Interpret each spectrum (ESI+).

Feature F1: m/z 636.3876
  {123.0423, 6.0}
  {158.9654, 4.8}
  {184.0736, 100.0} <C5H15NO4P+>
  {185.0807, 6.6} <C9H13O4+>
  {226.9516, 11.4}
  {293.1796, 5.1}
  {315.1959, 4.5} <C20H27O3+>
  {449.3232, 7.5}
  {636.3925, 15.0} <C31H59NO10P+ (precursor)>
Result: Best ion formula, uncertain: C31H59NO10P+. It comes off at 6.7 min.

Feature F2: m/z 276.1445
  {85.0285, 11.0} <C4H5O2+ loss of C8H17NO4>
  {86.0971, 15.3} <C5H12N+ loss of C7H10O6>
  {87.0319, 8.6}
  {88.0398, 9.3} <C3H6NO2+ loss of C9H16O4>
  {100.0384, 7.6} <C4H6NO2+ loss of C8H16O4>
  {112.0388, 19.9} <C5H6NO2+ loss of C7H16O4>
  {126.0921, 6.8} <C7H12NO+ loss of C5H10O5>
  {128.1071, 15.2} <C7H14NO+ loss of C5H8O5>
  {137.0466, 5.1}
  {138.0533, 9.9}
  {140.1082, 9.0}
  {143.0571, 12.9}
  {161.0681, 28.1}
  {164.1062, 7.6} <C10H14NO+ loss of C2H8O5>
  {168.1019, 19.9} <C9H14NO2+ loss of C3H8O4>
  {170.1179, 8.4} <C9H16NO2+ loss of C3H6O4>
  {210.1129, 7.3} <C11H16NO3+ loss of CH6O3>
  {212.1274, 29.7} <C11H18NO3+ loss of CH2O2 + H2O>
  {230.1400, 100.0}
  {231.1412, 10.9}
  {258.1335, 36.0} <C12H20NO5+ loss of H2O>
  {276.1439, 9.6} <C12H22NO6+ (precursor)>
Result: The ion is C12H22NO6+. It comes off at 0.4 min.
Possible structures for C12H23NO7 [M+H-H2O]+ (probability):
  CC(C)CC(NCC(=O)C(O)C(O)C(O)CO)C(=O)O (0.18)
  CC(C)CC(NC(C=O)C(O)C(O)C(O)CO)C(=O)O (0.16)
  other (0.66)

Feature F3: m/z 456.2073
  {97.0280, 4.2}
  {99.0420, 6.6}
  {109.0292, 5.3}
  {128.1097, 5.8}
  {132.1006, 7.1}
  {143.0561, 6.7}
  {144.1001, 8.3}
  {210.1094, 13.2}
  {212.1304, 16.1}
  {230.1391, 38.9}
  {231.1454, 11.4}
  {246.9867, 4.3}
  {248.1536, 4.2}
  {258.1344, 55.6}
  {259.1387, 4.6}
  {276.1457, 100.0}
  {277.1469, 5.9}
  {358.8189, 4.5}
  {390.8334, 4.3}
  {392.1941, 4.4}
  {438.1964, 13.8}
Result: Ion C18H34NO12+, likely [M+H]+ of C18H33NO12; structure open. It comes off at 0.4 min.

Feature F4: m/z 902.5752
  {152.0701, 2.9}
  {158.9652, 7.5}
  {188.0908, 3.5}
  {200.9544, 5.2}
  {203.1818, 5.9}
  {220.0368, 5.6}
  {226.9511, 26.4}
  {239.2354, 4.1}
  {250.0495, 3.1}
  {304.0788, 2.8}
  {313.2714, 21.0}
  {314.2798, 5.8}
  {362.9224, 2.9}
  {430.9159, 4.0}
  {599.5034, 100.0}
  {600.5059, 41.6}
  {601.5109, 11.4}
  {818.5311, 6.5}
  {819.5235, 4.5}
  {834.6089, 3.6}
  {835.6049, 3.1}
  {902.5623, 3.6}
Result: The ion is C47H85NO13P+. It comes off at 9.9 min.

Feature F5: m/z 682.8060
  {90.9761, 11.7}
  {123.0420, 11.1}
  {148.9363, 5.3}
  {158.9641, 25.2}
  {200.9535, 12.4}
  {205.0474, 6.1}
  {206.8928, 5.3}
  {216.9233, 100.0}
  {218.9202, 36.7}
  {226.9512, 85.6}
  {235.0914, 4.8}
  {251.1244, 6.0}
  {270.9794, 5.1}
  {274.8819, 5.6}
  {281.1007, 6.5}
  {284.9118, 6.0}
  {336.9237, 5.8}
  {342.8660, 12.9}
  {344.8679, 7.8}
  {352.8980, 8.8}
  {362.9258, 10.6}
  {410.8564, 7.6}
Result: Likely inorganic or metal-containing ion. It comes off at 10.7 min.

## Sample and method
Source: Mus musculus
MS platform: maXis
Preparation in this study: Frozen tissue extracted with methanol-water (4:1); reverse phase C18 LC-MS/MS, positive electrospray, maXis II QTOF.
Study design: Mice on normal chow or a protein restricted diet were gavaged with one of three isotopically labeled conjugated bile acids (Leu-CA, Phe-CA, Tyr-CA). Liver, small intestine and colon were extracted and analysed by LC-MS/MS to follow bile acid metabolism across tissues and diets.
Sample metadata: medium: protein restricted; sex: female; extract: methanol-water (4:1); treatment: gavage of labeled Leu-CA; latitude and longitude as deposited: 32.88 N, 117.23 W; method: C18 reverse phase, ESI positive, maXis II; material: liver
Title: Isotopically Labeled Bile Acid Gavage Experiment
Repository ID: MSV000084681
